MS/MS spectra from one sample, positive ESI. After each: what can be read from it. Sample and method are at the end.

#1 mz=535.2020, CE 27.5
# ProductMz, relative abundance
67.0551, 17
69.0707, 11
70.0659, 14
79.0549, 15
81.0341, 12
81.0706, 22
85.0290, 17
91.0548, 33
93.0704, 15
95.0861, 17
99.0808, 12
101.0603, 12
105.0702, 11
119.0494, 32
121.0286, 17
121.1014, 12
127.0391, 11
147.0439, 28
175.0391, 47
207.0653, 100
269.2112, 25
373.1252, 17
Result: By mass alone: 127.0391 C6H7O3+, 121.1014 C9H13+, 105.0702 C8H9+, 101.0603 C5H9O2+, 99.0808 C6H11O+, 95.0861 C7H11+, 93.0704 C7H9+, 91.0548 C7H7+. No formula scored well. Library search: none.

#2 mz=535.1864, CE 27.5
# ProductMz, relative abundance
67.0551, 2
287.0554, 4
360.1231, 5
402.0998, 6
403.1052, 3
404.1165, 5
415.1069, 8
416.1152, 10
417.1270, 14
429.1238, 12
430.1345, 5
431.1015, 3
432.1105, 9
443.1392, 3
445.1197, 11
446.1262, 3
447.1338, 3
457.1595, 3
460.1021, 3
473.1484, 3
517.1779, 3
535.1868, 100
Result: Mass differences fit H2O to 517.1779. No formula scored well. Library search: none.

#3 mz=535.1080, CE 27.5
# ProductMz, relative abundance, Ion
53.0394, 2, 
55.0187, 2, 
57.0343, 1, 
68.9979, 1, 
69.0343, 6, C4H5O+
73.0292, 1, 
81.0342, 6, C5H5O+
85.0290, 10, C4H5O2+
87.0083, 4, C3H3O3+
97.0289, 3, 
99.0445, 2, 
105.0187, 3, 
109.0288, 7, C6H5O2+
121.0285, 2, 
127.0391, 9, C6H7O3+
145.0497, 3, 
153.0183, 3, 
159.0290, 4, C6H7O5+
165.0185, 1, 
213.0554, 1, 
231.0470, 1, 
287.0549, 100, C15H11O6+
Result: [M+H]+ of C24H22O14; probably UNII-Y21Y84KXUM, O=C(O)CC(=O)OCC1OC(Oc2c(-c3ccc(O)cc3)oc3cc(O)cc(O)c3c2=O)C(O)C(O)C1O or a near isomer. Likely class: Flavonoids. Confidence 0.76.
Structure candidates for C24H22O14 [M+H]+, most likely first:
  UNII-Y21Y84KXUM, O=C(O)CC(=O)OCC1OC(Oc2c(-c3ccc(O)cc3)oc3cc(O)cc(O)c3c2=O)C(O)C(O)C1O (0.76)
  none of these (0.24)

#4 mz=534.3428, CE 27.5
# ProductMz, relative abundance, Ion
55.0551, 30, C4H7+
57.0707, 33, C4H9+
67.0550, 56, C5H7+
79.0550, 41, C6H7+
81.0341, 47, C5H5O+
81.0706, 84, C6H9+
91.0546, 47, C7H7+
93.0705, 64, C7H9+
95.0861, 52, C7H11+
105.0704, 32, C8H9+
107.0860, 28, C8H11+
121.1014, 32, C9H13+
175.0390, 29, C10H7O3+
203.1434, 38, C14H19O+
219.1747, 89, C15H23O+
241.0861, 33, C15H13O3+
256.2632, 100, C16H34NO+
327.1589, 30, 
421.2764, 25, 
449.2699, 30, C29H37O4+
499.3064, 51, C30H43O6+
516.3767, 29, 
Result: Ion formula probably C30H48NO7+. Confidence 0.63.

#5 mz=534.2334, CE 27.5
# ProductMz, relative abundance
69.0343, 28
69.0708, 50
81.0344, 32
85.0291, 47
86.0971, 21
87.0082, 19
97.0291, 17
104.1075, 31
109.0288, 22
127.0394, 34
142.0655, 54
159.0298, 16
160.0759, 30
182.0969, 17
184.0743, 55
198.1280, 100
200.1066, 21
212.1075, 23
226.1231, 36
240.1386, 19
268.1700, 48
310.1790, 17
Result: By mass alone: 142.0655 C10H8N+, 127.0394 C6H7O3+, 109.0288 C6H5O2+, 104.1075 C5H14NO+, 87.0082 C3H3O3+. No formula scored well. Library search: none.

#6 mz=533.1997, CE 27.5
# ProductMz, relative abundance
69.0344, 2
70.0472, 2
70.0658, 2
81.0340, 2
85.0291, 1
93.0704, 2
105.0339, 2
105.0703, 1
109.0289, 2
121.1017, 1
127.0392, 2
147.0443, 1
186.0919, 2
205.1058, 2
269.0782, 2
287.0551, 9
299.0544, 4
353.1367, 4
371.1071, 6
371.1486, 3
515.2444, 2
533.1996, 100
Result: Mass differences fit C6H10O5 to 371.1486, C6H12O6 to 353.1367. By mass alone: 127.0392 C6H7O3+, 121.1017 C9H13+, 109.0289 C6H5O2+, 105.0703 C8H9+, 93.0704 C7H9+, 81.0340 C5H5O+. No formula scored well. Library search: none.

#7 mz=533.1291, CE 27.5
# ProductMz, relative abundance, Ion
85.0291, 9, C4H5O2+
135.0442, 10, C8H7O2+
165.0183, 14, C8H5O4+
281.0809, 10, C17H13O4+
284.0679, 9, 
285.0757, 10, C16H13O5+
295.0960, 9, C18H15O4+
297.0755, 67, C17H13O5+
298.0833, 11, C17H14O5+•
299.0551, 38, C16H11O6+
309.0757, 16, C18H13O5+
322.0835, 8, 
323.0910, 26, C19H15O5+
327.0862, 100, C18H15O6+
337.1068, 30, C20H17O5+
347.0914, 11, C21H15O5+
351.0862, 52, C20H15O6+
371.1116, 21, 
375.0862, 14, C22H15O6+
393.0966, 63, C22H17O7+
497.1081, 36, C25H21O11+
515.1190, 10, C25H23O12+
Result: [M+H]+ of C25H24O13; a weak lead is COc1ccc(-c2cc(=O)c3c(O)c(C4OC(COC(=O)CC(=O)O)C(O)C(O)C4O)c(O)cc3o2)cc1 or something close to it. Confidence 0.52.
Structure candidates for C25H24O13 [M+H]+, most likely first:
  COc1ccc(-c2cc(=O)c3c(O)c(C4OC(COC(=O)CC(=O)O)C(O)C(O)C4O)c(O)cc3o2)cc1 (0.35)
  none of these (0.65)

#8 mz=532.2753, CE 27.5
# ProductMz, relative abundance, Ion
69.0707, 15, C5H9+
85.0291, 6, C4H5O2+
91.0548, 5, C7H7+
135.0440, 7, C8H7O2+
147.0441, 31, C9H7O2+
161.0598, 10, C10H9O2+
177.0545, 8, C10H9O3+
189.0551, 12, C11H9O3+
189.0910, 100, C12H13O2+
231.1014, 9, C14H15O3+
243.1017, 5, C15H15O3+
244.0604, 18, C13H10NO4+
249.1121, 57, C14H17O4+
261.1124, 14, C15H17O4+
272.0554, 11, C14H10NO5+
279.1219, 6, 
299.0549, 55, 
315.0494, 7, 
317.1740, 15, 
353.1007, 5, 
370.1289, 50, 
371.1101, 19, 
Result: Ion formula probably C25H42NO11+. Confidence 0.59.

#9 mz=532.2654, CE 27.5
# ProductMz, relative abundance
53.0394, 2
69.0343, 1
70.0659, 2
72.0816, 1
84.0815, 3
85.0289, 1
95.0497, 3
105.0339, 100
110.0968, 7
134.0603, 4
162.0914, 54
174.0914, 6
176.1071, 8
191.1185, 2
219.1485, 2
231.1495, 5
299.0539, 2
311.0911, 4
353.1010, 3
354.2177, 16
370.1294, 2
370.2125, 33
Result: Mass differences fit C6H10O5 to 370.2125. By mass alone: 110.0968 C7H12N+. Candidate ion formulas, none certain: C27H38N3O8+ (score 0.44, explains 85%). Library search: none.

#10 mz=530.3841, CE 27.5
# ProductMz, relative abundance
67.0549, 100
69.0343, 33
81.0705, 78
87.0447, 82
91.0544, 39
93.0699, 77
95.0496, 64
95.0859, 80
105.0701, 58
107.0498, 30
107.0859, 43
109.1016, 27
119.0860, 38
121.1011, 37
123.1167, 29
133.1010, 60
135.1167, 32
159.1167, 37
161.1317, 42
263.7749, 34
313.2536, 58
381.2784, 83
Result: By mass alone: 159.1167 C12H15+, 135.1167 C10H15+, 133.1010 C10H13+, 123.1167 C9H15+, 121.1011 C9H13+, 119.0860 C9H11+, 109.1016 C8H13+, 107.0859 C8H11+, 105.0701 C8H9+, 95.0859 C7H11+, 95.0496 C6H7O+, 93.0699 C7H9+, 91.0544 C7H7+, 81.0705 C6H9+. No formula scored well. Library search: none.

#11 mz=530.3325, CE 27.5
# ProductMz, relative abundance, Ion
55.0551, 15, C4H7+
67.0551, 37, C5H7+
69.0707, 12, C5H9+
79.0550, 26, C6H7+
81.0342, 19, C5H5O+
81.0706, 46, C6H9+
83.0498, 9, C5H7O+
91.0548, 19, C7H7+
93.0705, 33, C7H9+
95.0862, 20, C7H11+
105.0704, 13, C8H9+
107.0496, 10, C7H7O+
107.0861, 23, C8H11+
119.0859, 10, C9H11+
121.1014, 14, C9H13+
145.1013, 10, C11H13+
160.0760, 16, C10H10NO+
200.1066, 14, C13H14NO+
269.1752, 23, C15H25O4+
459.2743, 15, C27H39O6+
477.2849, 44, C27H41O7+
495.2952, 100, C27H43O8+
Result: C27H48NO9+; most likely C27H44O9 as [M+NH4]+. No structure assigned. Confidence 0.77.

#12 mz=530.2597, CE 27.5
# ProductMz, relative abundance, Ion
85.0291, 2, 
85.0653, 2, 
147.0440, 2, 
185.0959, 4, C13H13O+
189.0910, 7, C12H13O2+
201.0908, 11, C13H13O2+
207.0654, 2, 
213.0909, 24, C14H13O2+
227.1071, 6, C15H15O2+
227.1425, 7, C16H19O+
231.1018, 2, 
237.1277, 5, C17H17O+
240.1151, 3, 
245.1172, 2, 
255.1025, 5, C16H15O3+
255.1379, 72, C17H19O2+
269.1535, 7, C18H21O2+
273.1484, 11, C17H21O3+
297.1484, 9, 
315.1589, 100, 
316.1636, 3, 
333.1699, 4, 
Result: C25H40NO11+; most likely C25H36O11 as [M+NH4]+. No structure assigned. Confidence 0.94.

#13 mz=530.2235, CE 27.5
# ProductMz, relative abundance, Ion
69.0344, 5, C4H5O+
81.0342, 4, 
85.0291, 10, C4H5O2+
87.0081, 4, 
97.0289, 4, 
109.0290, 3, 
127.0393, 6, C6H7O3+
133.0286, 8, C8H5O2+
135.0437, 4, 
145.0645, 3, 
147.0802, 4, C10H11O+
151.0390, 20, C8H7O3+
165.0547, 15, C9H9O3+
181.0494, 6, C9H9O4+
182.0534, 3, 
205.0867, 4, C12H13O3+
215.1064, 7, C14H15O2+
233.1173, 100, C14H17O3+
247.1332, 3, 
251.1276, 6, C14H19O4+
265.1433, 4, C15H21O4+
315.1582, 4, 
Result: Ion formula probably C24H36NO12+. Confidence 0.57.

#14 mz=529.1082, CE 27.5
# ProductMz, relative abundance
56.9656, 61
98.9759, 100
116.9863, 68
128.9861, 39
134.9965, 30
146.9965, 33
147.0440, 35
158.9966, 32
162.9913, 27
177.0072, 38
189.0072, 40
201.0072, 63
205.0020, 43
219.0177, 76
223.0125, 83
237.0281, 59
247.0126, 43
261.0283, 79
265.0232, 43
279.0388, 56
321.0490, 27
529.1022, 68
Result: Mass differences fit C12H20O10 to 205.0020. No formula scored well. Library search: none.

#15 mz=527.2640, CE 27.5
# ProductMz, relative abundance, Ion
79.0549, 14, C6H7+
81.0341, 22, C5H5O+
91.0549, 13, C7H7+
95.0496, 17, C6H7O+
105.0703, 17, C8H9+
107.0494, 16, C7H7O+
109.0289, 16, C6H5O2+
119.0860, 18, C9H11+
143.0856, 17, C11H11+
145.0649, 18, C10H9O+
145.1012, 14, C11H13+
157.1013, 17, C12H13+
171.1171, 18, C13H15+
305.1537, 27, C21H21O2+
321.1851, 17, C22H25O2+
323.2004, 100, C22H27O2+
337.2165, 21, C23H29O2+
347.2003, 19, C24H27O2+
365.2118, 56, C24H29O3+
407.2217, 30, C26H31O4+
425.2318, 19, C26H33O5+
527.2643, 20, precursor
Result: C30H39O8+; most likely C30H38O8 as [M+H]+. No structure assigned. Confidence 0.78.
Structure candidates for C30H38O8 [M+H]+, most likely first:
  Surenin, CC(=O)OC1C2C(C)(C)OC(=O)C=CC2(C)C2CCC3(C)C(c4ccoc4)CC4OC43C2(C)C1OC(C)=O (0.07)
  CC(=O)OC1CC2C(C)(C)OC(=O)CC(OC(C)=O)C2(C)C2CCC3(C)C(=CC(=O)C3c3ccoc3)C12C (in silico) (0.05)
  CC(=O)OC1CC2C(C)(C(=O)CC3C(C)(C)OC(=O)CC(OC(C)=O)C32C)C2=CCC(c3ccoc3)C21C (0.04)
  none of these (0.84)

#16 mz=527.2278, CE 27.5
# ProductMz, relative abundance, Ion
55.0551, 32, C4H7+
67.0551, 59, C5H7+
69.0343, 40, C4H5O+
79.0549, 46, C6H7+
81.0707, 49, C6H9+
91.0548, 71, C7H7+
93.0705, 42, C7H9+
95.0499, 29, C6H7O+
99.0445, 46, C5H7O2+
105.0340, 32, C7H5O+
105.0703, 57, C8H9+
107.0860, 29, C8H11+
109.1015, 33, C8H13+
119.0854, 34, C9H11+
125.0236, 36, C6H5O3+
131.0860, 34, C10H11+
143.0858, 62, C11H11+
145.1011, 38, C11H13+
157.1006, 29, C12H13+
171.0807, 42, C12H11O+
423.2191, 30, 
527.2253, 100, precursor
Result: Ion formula probably C29H35O9+. Confidence 0.63.

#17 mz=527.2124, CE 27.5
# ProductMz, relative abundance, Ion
69.0345, 3, 
70.0660, 5, 
74.0607, 2, 
81.0341, 7, C5H5O+
81.0703, 2, 
85.0290, 3, 
91.0548, 19, C7H7+
95.0859, 2, 
97.0290, 2, 
99.0445, 2, 
109.0289, 2, 
119.0494, 30, C8H7O+
127.0391, 3, 
136.0756, 2, 
141.0905, 2, 
147.0441, 25, C9H7O2+
157.0399, 3, 
175.0391, 44, C10H7O3+
179.0702, 2, 
207.0653, 100, C11H11O4+
351.1077, 7, C17H19O8+
369.1175, 4, 
Result: Ion formula probably C25H35O12+. Confidence 0.51.

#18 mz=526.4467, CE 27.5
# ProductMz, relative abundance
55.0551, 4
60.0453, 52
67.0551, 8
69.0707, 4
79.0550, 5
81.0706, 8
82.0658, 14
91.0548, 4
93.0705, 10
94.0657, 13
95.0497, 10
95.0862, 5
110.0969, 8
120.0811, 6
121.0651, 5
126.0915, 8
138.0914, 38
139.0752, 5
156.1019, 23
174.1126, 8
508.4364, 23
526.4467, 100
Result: Mass differences fit H2O to 508.4364. By mass alone: 174.1126 C8H16NO3+, 156.1019 C8H14NO2+, 138.0914 C8H12NO+, 126.0915 C7H12NO+, 121.0651 C8H9O+, 120.0811 C8H10N+, 110.0969 C7H12N+, 95.0497 C6H7O+, 94.0657 C6H8N+, 93.0705 C7H9+, 91.0548 C7H7+. No formula scored well. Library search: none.

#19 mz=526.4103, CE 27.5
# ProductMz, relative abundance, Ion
55.0551, 15, C4H7+
57.0344, 12, C3H5O+
67.0550, 100, C5H7+
69.0708, 16, C5H9+
79.0549, 10, C6H7+
81.0706, 38, C6H9+
83.0862, 14, C6H11+
89.0605, 11, 
91.0547, 9, C7H7+
93.0704, 9, C7H9+
95.0860, 28, C7H11+
107.0859, 5, C8H11+
109.1016, 77, C8H13+
111.0807, 6, C7H11O+
119.0856, 8, C9H11+
123.1174, 5, C9H15+
133.0856, 6, 
173.1173, 24, C9H17O3+
229.1435, 92, C12H21O4+
327.1999, 5, 
337.2735, 67, C21H37O3+
491.3723, 40, 
Result: Ion formula probably C30H56NO6+.

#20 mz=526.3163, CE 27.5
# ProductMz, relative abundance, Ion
67.0552, 18, C5H7+
79.0551, 4, C6H7+
81.0704, 22, C6H9+
85.0654, 9, C5H9O+
89.0604, 20, 
93.0705, 9, C7H9+
95.0859, 7, C7H11+
121.1013, 10, C9H13+
131.0492, 4, C9H7O+
133.0859, 15, 
149.1322, 5, C11H17+
173.0234, 9, 
175.0396, 5, C10H7O3+
199.0391, 5, C12H7O3+
201.0184, 14, 
203.0339, 100, C11H7O4+
227.0708, 5, C14H11O3+
269.0812, 33, C16H13O4+
287.0917, 47, C16H15O5+
327.2022, 8, 
371.8274, 4, 
481.8382, 4, 
Result: Ion formula probably C31H44NO6+. Confidence 0.71.

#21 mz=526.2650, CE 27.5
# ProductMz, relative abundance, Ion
56.0504, 20, C3H6N+
69.0343, 4, 
70.0659, 18, C4H8N+
74.0608, 100, C3H8NO+
85.0291, 5, C4H5O2+
93.0704, 5, C7H9+
107.0857, 4, 
135.0441, 16, C8H7O2+
147.0440, 4, C9H7O2+
154.0500, 4, C7H8NO3+
163.0390, 19, C9H7O3+
175.0387, 4, C10H7O3+
188.0706, 10, C11H10NO2+
206.0812, 82, C11H12NO3+
207.0652, 5, C11H11O4+
224.0917, 12, C11H14NO4+
246.1123, 7, C14H16NO3+
278.1387, 7, C15H20NO4+
328.1909, 14, C20H26NO3+
346.2011, 26, C20H28NO4+
364.2118, 18, C20H30NO5+
526.2618, 8, precursor
Result: C26H40NO10+; most likely C26H39NO10 as [M+H]+. No structure assigned. Confidence 0.72.

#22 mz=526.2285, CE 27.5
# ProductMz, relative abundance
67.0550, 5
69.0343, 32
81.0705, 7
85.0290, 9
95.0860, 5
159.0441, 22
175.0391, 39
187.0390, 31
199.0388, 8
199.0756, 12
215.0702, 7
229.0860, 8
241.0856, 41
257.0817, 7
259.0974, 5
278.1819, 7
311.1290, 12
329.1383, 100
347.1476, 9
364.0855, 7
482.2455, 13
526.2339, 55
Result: By mass alone: 95.0860 C7H11+, 85.0290 C4H5O2+. No formula scored well. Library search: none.

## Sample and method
Source given for the study: Citrus trifoliata
Acquired on: Q Exactive
Dataset: Reference metabolome of Citrus trifoliata, several tissues, redundant spectra removed
